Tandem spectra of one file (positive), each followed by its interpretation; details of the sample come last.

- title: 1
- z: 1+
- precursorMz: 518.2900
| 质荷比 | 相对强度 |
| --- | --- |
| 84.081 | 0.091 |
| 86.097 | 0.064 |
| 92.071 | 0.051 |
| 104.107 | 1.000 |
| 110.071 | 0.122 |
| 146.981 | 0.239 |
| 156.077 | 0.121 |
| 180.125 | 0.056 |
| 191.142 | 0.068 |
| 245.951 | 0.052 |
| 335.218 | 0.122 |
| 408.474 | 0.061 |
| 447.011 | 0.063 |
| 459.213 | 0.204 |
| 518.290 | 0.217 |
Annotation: Small ions: 110.071 C5H8N3+, 104.107 C5H14NO+, 86.097 C5H12N+, 84.081 C5H10N+. Often a marker: 104.107 (choline); isomers are possible. Eluted at 222 s.

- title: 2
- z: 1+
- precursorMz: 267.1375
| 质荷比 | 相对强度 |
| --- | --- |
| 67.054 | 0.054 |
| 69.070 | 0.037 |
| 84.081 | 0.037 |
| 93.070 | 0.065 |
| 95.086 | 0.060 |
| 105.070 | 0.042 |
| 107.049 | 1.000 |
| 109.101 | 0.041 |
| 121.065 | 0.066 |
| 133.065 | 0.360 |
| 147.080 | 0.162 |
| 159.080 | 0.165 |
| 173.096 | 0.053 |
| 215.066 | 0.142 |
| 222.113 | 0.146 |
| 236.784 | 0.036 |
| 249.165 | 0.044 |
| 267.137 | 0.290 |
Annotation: Likely formula C18H18O2 ([M+H]+, ion C18H19O2+). Eluted at 223 s.
Possible structures for C18H18O2 [M+H]+ (probability): 8% 4b,5,6,10b,11,12-hexahydrochrysene-2,8-diol, Oc1ccc2c(c1)CCC1c3ccc(O)cc3CCC21; 5% Oc1ccc2c(c1)CCC1(C2)Cc2ccc(O)cc2C1; 4% Oc1ccc2c(c1)CC1(CC2)Cc2ccc(O)cc2C1; 83% none of these

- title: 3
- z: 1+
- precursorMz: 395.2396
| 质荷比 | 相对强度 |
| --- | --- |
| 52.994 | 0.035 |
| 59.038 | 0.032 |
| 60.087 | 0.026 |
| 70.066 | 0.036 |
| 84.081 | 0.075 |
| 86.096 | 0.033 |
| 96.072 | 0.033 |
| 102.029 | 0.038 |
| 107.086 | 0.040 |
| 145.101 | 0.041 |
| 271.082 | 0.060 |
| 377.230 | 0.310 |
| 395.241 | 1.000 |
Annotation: Precursor loses H2O to 377.230. Small ions: 145.101 C11H13+, 107.086 C8H11+, 86.096 C5H12N+, 84.081 C5H10N+, 70.066 C4H8N+. Often a marker: 84.081 (lysine or pipecolate immonium); isomers are possible. Eluted at 220 s.

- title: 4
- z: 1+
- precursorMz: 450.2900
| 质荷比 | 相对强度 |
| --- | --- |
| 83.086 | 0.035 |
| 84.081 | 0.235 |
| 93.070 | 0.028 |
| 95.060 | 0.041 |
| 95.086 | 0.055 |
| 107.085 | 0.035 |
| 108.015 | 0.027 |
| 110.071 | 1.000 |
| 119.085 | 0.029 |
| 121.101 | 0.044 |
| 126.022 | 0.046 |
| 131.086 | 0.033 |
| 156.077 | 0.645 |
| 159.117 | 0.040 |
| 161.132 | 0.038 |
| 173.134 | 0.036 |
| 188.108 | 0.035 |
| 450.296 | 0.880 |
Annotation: Small ions: 156.077 C6H10N3O2+, 110.071 C5H8N3+, 95.086 C7H11+, 84.081 C5H10N+. Often a marker: 110.071 (histidine immonium), 84.081 (lysine or pipecolate immonium); isomers are possible. Eluted at 225 s.

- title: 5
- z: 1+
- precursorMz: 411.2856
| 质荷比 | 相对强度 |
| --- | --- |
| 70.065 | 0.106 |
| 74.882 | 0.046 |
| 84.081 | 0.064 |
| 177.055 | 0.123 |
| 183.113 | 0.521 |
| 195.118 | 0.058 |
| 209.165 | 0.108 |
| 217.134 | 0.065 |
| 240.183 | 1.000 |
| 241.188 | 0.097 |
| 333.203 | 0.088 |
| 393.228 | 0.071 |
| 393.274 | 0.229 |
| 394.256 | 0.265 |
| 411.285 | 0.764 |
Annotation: Precursor loses H2O to 393.274. Best ion formula, uncertain: C22H39N2O5+. A better scan would help confirm this. Eluted at 220 s.

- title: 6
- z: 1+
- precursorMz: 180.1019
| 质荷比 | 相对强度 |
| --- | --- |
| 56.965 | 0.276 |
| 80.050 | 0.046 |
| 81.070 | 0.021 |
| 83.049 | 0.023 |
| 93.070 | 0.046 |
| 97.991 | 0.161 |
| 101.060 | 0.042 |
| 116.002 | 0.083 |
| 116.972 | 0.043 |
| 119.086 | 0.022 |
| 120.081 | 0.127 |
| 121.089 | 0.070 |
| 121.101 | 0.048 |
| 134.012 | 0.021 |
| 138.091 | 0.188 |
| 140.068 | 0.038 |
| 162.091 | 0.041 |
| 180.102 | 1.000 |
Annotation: Precursor loses H2O to 162.091, C2H2O to 138.091, C2H4O2 to 120.081. Ion formula C10H14NO2+; adduct and structure open. Eluted at 221 s.

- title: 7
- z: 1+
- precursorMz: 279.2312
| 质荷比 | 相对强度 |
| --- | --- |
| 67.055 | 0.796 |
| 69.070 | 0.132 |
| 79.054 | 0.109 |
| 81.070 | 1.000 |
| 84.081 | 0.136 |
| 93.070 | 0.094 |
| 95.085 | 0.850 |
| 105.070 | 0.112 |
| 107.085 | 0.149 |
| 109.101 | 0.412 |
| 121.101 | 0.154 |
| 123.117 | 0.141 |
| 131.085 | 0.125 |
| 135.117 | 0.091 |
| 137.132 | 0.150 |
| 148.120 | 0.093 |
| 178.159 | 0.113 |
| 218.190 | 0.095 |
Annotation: Small ions: 121.101 C9H13+, 109.101 C8H13+, 95.085 C7H11+, 81.070 C6H9+, 67.055 C5H7+. Eluted at 226 s.

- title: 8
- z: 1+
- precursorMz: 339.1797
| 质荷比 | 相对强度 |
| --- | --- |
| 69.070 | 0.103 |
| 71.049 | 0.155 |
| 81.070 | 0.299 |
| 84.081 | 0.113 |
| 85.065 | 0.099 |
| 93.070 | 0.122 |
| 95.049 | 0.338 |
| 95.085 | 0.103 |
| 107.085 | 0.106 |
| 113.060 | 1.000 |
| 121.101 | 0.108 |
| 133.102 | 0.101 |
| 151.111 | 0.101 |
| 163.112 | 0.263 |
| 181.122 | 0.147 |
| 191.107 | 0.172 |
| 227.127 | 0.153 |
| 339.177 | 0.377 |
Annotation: Small ions: 163.112 C11H15O+, 113.060 C6H9O2+, 95.049 C6H7O+, 81.070 C6H9+, 71.049 C4H7O+. Eluted at 226 s.

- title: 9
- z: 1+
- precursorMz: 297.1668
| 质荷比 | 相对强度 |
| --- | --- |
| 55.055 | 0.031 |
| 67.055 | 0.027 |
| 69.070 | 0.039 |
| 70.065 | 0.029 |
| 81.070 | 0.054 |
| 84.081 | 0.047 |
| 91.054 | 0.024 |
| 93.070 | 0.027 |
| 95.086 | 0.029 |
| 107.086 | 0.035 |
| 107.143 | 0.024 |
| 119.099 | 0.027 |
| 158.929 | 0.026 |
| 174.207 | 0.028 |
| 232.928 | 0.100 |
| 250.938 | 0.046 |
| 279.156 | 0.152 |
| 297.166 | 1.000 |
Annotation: Precursor loses H2O to 279.156. Small ions: 107.086 C8H11+, 84.081 C5H10N+, 81.070 C6H9+, 69.070 C5H9+, 55.055 C4H7+. Often a marker: 84.081 (lysine or pipecolate immonium); isomers are possible. Eluted at 225 s.

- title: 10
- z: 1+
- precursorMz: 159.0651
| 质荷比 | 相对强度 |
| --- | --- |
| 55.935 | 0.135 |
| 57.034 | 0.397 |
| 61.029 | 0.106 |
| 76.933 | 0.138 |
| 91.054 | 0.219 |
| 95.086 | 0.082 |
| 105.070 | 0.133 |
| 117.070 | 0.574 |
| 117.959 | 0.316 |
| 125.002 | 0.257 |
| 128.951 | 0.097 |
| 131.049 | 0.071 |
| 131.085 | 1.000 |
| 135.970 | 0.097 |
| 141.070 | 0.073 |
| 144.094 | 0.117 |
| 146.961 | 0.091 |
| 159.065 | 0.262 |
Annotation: Best ion formula, uncertain: C7H11O4+. A better scan would help confirm this. Eluted at 223 s.

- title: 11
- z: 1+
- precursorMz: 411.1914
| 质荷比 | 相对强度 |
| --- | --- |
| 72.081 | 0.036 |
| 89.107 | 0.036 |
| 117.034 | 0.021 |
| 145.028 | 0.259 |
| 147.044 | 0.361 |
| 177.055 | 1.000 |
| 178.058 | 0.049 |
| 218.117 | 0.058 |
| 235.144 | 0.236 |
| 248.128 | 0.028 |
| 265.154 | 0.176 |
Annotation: [M+H]+ of C23H26N2O5, probably COc1cc(C=CC(=O)NCCCCNC(=O)C=Cc2ccc(O)cc2)ccc1O. Eluted at 224 s.
Possible structures for C23H26N2O5 [M+H]+ (probability): 73% COc1cc(C=CC(=O)NCCCCNC(=O)C=Cc2ccc(O)cc2)ccc1O; 4% Coumaroyl feruloylputrescine, COc1cc(C=CC(=O)N(CCCCN)C(=O)C=Cc2ccc(O)cc2)ccc1O; 23% none of these

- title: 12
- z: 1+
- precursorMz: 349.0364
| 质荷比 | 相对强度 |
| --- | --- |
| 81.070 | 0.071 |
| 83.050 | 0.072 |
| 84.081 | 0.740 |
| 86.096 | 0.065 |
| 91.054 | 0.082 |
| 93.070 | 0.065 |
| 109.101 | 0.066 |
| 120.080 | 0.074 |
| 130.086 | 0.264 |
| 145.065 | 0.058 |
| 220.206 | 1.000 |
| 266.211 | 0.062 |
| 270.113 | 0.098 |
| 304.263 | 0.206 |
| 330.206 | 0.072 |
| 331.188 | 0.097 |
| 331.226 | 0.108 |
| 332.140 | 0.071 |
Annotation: Ion formula C12H14KN4O4S+; adduct and structure open. This ion alone may not settle the call. Eluted at 220 s.

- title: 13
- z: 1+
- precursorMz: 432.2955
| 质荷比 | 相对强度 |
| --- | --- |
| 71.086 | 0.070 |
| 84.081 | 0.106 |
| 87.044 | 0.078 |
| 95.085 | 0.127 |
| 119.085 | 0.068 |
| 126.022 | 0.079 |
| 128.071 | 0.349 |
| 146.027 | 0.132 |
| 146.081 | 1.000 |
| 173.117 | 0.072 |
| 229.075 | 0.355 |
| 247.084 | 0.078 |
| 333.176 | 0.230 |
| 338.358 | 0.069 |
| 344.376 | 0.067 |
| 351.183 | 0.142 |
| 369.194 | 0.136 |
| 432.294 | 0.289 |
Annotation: Best ion formula, uncertain: C22H42NO7+. A better scan would help confirm this. Eluted at 228 s.

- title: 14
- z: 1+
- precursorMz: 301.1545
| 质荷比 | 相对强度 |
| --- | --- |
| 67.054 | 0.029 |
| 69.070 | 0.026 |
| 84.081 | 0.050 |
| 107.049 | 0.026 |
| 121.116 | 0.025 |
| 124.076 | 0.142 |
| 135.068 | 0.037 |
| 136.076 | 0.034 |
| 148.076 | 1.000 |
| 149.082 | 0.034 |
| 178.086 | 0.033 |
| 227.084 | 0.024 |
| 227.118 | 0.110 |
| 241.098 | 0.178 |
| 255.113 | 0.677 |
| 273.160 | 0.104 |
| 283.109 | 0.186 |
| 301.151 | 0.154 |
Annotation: Precursor loses CO to 273.160, C2H6O to 255.113. Ion formula C17H21N2O3+; adduct and structure open. A better scan would help confirm this. Eluted at 218 s.

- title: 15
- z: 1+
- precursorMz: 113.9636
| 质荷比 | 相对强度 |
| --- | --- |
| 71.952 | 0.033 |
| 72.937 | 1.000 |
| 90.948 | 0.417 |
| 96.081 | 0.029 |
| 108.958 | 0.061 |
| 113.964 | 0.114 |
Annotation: Likely iron adduct ion: FeC2H4NO+. Eluted at 219 s.

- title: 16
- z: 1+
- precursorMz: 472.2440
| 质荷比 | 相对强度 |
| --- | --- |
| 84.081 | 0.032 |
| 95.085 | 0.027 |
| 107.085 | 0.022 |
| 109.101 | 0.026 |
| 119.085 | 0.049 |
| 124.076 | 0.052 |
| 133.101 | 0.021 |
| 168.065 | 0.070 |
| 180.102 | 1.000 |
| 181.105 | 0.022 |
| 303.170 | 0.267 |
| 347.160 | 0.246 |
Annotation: Best ion formula, uncertain: C25H34N3O6+. This ion alone may not settle the call. Eluted at 227 s.

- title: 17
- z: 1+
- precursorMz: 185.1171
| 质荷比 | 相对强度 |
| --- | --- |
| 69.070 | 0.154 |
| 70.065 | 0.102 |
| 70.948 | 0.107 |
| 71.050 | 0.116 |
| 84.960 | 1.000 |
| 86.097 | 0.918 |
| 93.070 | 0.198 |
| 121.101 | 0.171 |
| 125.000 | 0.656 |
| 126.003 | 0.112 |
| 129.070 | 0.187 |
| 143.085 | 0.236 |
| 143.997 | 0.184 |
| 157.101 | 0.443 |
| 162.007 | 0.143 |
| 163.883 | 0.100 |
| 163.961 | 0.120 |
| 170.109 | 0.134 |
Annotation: Precursor loses CH2O2 + H2O to 121.101. Small ions: 121.101 C9H13+, 93.070 C7H9+, 71.050 C4H7O+, 69.070 C5H9+. Eluted at 225 s.

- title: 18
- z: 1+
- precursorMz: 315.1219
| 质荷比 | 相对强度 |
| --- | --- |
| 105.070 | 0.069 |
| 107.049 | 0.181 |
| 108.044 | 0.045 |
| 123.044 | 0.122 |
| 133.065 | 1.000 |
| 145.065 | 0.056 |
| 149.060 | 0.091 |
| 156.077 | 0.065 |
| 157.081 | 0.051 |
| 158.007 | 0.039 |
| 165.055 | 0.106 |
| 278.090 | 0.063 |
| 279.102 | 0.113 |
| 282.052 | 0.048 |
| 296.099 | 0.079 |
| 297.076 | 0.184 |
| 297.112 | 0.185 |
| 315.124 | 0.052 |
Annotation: Precursor loses H2O to 297.112, 2 H2O to 279.102. Main product ions: 297.112 C18H17O4+, 133.065 C9H9O+, 123.044 C7H7O2+, 107.049 C7H7O+. [M+H]+ of C18H18O5; a weak lead is 6-Hydroxyenterolactone, O=C1OCC(Cc2cccc(O)c2)C1Cc1cc(O)ccc1O or something close to it. Eluted at 217 s.
Possible structures for C18H18O5 [M+H]+ (probability): 26% 5-Hydroxyenterolactone, O=C1OCC(Cc2cccc(O)c2)C1Cc1cc(O)cc(O)c1; 10% 4'-Hydroxyenterolactone, O=C1OCC(Cc2ccc(O)c(O)c2)C1Cc1cccc(O)c1; 8% 4-Hydroxyenterolactone, O=C1OCC(Cc2cccc(O)c2)C1Cc1ccc(O)c(O)c1; 4% 6'-Hydroxyenterolactone, O=C1OCC(Cc2cc(O)ccc2O)C1Cc1cccc(O)c1; 4% 6-Hydroxyenterolactone, O=C1OCC(Cc2cccc(O)c2)C1Cc1cc(O)ccc1O; 48% none of these

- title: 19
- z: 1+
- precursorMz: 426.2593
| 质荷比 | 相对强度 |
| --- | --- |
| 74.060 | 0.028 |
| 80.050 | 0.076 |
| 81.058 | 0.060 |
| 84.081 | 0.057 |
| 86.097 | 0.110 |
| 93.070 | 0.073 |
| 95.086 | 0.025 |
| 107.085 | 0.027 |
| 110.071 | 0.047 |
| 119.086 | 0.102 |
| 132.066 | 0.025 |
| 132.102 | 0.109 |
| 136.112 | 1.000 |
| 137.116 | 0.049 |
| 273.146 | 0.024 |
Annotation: Small ions: 136.112 C9H14N+, 132.102 C6H14NO2+, 119.086 C9H11+, 86.097 C5H12N+, 80.050 C5H6N+. Ranked ion formulas (unconfirmed): C21H36N3O6+ (96% of fragment height). Eluted at 228 s.

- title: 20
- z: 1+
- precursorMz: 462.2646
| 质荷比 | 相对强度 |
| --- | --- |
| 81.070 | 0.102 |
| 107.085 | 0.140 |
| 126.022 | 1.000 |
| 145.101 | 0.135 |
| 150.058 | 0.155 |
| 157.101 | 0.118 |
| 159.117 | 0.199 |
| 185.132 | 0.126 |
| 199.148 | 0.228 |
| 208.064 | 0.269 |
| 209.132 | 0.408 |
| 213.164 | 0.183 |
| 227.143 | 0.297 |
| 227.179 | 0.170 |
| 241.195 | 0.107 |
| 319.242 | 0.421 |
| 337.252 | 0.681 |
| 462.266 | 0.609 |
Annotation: Fragment formulas: 337.252 C24H33O+, 126.022 C2H8NO3S+. Best ion formula, uncertain: C26H40NO4S+. Eluted at 217 s.

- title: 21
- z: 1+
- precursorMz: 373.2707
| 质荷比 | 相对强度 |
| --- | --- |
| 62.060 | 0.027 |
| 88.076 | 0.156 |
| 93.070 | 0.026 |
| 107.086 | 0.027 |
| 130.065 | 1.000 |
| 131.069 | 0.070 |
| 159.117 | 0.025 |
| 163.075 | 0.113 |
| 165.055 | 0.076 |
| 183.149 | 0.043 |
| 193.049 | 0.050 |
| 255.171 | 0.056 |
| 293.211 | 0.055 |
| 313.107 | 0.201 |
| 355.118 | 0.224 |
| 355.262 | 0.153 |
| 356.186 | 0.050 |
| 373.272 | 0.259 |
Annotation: Precursor loses H2O to 355.262. Best ion formula, uncertain: C19H37N2O5+. A better scan would help confirm this. Eluted at 229 s.

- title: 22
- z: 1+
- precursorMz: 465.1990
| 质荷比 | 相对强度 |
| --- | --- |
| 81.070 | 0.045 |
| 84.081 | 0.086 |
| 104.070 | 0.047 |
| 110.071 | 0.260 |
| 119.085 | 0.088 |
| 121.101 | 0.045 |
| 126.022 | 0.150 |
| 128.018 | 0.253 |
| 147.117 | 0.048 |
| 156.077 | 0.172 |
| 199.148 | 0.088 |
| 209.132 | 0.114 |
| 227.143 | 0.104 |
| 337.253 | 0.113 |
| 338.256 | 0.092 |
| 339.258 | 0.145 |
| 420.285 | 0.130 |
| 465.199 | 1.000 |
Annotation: Likely formula C24H30N2O6 ([M+Na]+, ion C24H30N2NaO6+). Class: Cinnamic acids and derivatives. This ion alone may not settle the call. Eluted at 217 s.

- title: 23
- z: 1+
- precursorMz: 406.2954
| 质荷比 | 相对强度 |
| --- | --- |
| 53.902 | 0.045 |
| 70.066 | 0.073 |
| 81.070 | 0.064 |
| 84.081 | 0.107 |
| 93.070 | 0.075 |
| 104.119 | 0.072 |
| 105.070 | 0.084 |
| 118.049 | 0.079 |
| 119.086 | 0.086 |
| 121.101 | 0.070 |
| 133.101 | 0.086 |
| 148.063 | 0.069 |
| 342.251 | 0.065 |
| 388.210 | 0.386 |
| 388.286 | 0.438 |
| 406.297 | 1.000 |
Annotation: Precursor loses H2O to 388.286. Main product ions: 388.286 C24H38NO3+, 133.101 C10H13+, 119.086 C9H11+, 84.081 C5H10N+. Best ion formula, uncertain: C24H40NO4+. Eluted at 225 s.
Possible structures for C24H39NO4 [M+H]+ (probability): 14% CC12CCC3C(CCC4CC(=O)C(=CN(CCO)CCO)CC43C)C1CCC2O; 9% CC(CCC(=O)O)C1CCC2C3CCC4CC(O)CCC4(C)C3CC(=O)NC12C; 8% CC(CCC(=O)O)C1CCC2C3C(=NO)CC4CC(O)CCC4(C)C3CCC12C; 69% none of these

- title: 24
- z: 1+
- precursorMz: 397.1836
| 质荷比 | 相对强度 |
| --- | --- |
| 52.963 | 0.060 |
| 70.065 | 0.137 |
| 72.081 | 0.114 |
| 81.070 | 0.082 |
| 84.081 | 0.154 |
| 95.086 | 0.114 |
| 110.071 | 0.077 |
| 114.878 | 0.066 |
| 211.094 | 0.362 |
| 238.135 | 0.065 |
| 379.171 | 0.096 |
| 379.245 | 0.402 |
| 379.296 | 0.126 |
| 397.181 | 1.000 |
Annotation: Small ions: 95.086 C7H11+, 84.081 C5H10N+, 81.070 C6H9+, 72.081 C4H10N+, 70.065 C4H8N+. Often a marker: 84.081 (lysine or pipecolate immonium), 70.065 (proline immonium); isomers are possible. Eluted at 223 s.

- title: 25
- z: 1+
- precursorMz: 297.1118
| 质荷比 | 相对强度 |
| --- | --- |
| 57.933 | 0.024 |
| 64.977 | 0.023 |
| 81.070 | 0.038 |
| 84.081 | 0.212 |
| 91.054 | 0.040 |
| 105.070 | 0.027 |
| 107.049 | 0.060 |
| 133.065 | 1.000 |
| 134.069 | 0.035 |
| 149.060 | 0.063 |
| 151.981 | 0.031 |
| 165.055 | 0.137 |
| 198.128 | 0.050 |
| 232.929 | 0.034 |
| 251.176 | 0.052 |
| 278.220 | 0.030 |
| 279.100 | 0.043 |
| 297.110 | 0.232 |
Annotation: Small ions: 84.081 C5H10N+. Often a marker: 84.081 (lysine or pipecolate immonium); isomers are possible. Ranked ion formulas (unconfirmed): C10H21N2O6S+ (72% of fragment height). Top candidate: [M+H]+ of C10H20N2O6S. Eluted at 218 s.

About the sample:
Organism: Mus musculus
MS platform: Q Exactive
Study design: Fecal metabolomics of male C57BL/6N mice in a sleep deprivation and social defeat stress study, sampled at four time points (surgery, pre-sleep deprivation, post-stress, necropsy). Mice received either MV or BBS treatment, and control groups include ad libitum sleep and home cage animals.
Time: necropsy
Material: stool
Strain: C57BL/6N
Latitude and longitude as deposited: 42.06 N, 87.67 W
Treatment: BBS (control)
Extract: methanol-water (1:1)
Sleep: sleep deprivation
Method: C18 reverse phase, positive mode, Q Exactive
Project: ONR Primary - Stool
